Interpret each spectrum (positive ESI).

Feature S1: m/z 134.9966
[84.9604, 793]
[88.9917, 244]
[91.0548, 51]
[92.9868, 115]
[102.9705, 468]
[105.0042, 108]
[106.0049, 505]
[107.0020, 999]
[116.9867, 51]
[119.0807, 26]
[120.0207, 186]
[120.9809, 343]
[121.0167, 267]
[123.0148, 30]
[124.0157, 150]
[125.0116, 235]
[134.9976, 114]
Reads as calcium adduct ion (CaC2H7O4+). Estimated probability 0.91. tR 580 s.

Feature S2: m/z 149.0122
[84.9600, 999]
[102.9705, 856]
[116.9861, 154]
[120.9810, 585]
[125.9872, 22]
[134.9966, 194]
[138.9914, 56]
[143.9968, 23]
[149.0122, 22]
Reads as inorganic or metal-containing ion. Estimated probability 0.80. tR 586 s.

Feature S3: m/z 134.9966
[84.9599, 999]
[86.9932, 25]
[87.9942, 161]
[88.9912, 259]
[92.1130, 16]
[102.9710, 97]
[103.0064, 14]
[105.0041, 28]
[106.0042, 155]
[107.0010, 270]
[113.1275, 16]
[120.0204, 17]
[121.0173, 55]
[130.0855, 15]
Reads as calcium adduct ion (CaC2H7O4+). Estimated probability 0.92. tR 577 s.

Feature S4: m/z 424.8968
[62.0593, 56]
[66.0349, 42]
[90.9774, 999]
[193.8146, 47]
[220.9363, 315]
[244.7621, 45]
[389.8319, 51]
Reads as inorganic or metal-containing ion. Estimated probability 0.65. tR 576 s.

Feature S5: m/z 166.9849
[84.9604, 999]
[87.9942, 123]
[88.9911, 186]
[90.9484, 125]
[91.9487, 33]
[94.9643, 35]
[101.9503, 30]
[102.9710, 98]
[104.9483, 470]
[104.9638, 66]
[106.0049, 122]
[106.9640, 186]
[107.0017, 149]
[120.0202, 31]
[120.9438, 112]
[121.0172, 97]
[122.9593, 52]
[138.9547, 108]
Reads as inorganic or metal-containing ion. Estimated probability 0.80. tR 579 s.

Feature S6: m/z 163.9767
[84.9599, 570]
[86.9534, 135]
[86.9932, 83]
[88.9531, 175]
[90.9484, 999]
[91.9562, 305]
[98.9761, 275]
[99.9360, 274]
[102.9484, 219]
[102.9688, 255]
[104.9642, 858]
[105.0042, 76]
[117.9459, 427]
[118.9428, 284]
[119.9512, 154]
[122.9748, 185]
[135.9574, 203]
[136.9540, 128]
Reads as inorganic or metal-containing ion. Estimated probability 0.80. tR 583 s.

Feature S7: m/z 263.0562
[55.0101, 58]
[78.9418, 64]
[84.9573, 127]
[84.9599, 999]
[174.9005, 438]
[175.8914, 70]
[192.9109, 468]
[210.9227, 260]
Reads as inorganic or metal-containing ion. Estimated probability 0.80. tR 577 s.

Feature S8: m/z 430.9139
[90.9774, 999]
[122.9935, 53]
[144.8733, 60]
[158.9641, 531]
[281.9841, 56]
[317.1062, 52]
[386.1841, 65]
Reads as inorganic or metal-containing ion. Estimated probability 0.65. tR 578 s.

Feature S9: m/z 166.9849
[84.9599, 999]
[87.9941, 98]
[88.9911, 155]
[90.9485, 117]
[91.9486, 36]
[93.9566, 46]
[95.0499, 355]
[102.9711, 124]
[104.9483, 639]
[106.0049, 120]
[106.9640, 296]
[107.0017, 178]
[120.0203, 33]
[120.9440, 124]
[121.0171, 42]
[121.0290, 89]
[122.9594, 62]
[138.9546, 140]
Reads as inorganic or metal-containing ion. Estimated probability 0.80. tR 584 s.

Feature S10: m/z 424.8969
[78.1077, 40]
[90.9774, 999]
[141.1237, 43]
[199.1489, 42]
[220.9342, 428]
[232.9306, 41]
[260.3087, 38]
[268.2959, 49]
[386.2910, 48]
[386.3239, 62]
Reads as inorganic or metal-containing ion. This scan alone may not settle the call. Estimated probability 0.78. tR 582 s.

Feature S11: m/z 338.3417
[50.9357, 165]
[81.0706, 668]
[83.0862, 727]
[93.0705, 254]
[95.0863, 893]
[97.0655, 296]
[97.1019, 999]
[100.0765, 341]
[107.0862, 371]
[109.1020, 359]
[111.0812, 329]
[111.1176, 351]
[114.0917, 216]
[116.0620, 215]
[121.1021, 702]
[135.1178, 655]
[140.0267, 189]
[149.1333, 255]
Ion C22H44NO+, likely [M+H]+ of C22H43NO; structure open. Likely class: Fatty Acyls. Estimated probability 0.91. tR 581 s.
Annotated peaks: 81.0706 C6H9+; 83.0862 C6H11+; 93.0705 C7H9+; 95.0863 C7H11+; 97.0655 C6H9O+; 97.1019 C7H13+; 100.0765 C5H10NO+; 107.0862 C8H11+; 109.1020 C8H13+; 111.0812 C7H11O+; 111.1176 C8H15+; 114.0917 C6H12NO+; 121.1021 C9H13+; 135.1178 C10H15+; 149.1333 C11H17+ (loss of C11H27NO)

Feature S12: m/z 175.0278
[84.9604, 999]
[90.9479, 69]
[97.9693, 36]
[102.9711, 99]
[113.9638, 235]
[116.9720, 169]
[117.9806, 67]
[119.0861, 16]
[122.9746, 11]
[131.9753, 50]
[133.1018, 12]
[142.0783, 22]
Reads as inorganic or metal-containing ion. Estimated probability 0.80. tR 576 s.

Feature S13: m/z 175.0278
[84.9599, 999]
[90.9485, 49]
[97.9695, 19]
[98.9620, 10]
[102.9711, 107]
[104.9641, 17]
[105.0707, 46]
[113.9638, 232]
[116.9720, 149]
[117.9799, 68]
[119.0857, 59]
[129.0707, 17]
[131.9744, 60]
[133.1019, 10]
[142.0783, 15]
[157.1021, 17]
Reads as inorganic or metal-containing ion. Estimated probability 0.80. tR 581 s.

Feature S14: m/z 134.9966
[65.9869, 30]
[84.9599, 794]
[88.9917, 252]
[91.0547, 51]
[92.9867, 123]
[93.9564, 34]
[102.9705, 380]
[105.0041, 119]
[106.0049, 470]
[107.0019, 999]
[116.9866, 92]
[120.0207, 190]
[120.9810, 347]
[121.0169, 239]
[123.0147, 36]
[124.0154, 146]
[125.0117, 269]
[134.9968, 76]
Reads as calcium adduct ion (CaC2H7O4+). Estimated probability 0.91. tR 584 s.

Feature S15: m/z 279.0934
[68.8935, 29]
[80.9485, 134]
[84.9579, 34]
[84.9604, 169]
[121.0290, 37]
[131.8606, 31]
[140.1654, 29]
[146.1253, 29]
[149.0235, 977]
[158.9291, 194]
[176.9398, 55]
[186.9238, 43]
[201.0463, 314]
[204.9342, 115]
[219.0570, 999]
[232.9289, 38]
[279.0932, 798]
Ion formula C18H16OP+; adduct and structure open. Some main peaks are unassigned, so the spectrum may be mixed. tR 579 s.

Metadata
Acquired on: Thermo Fusion
This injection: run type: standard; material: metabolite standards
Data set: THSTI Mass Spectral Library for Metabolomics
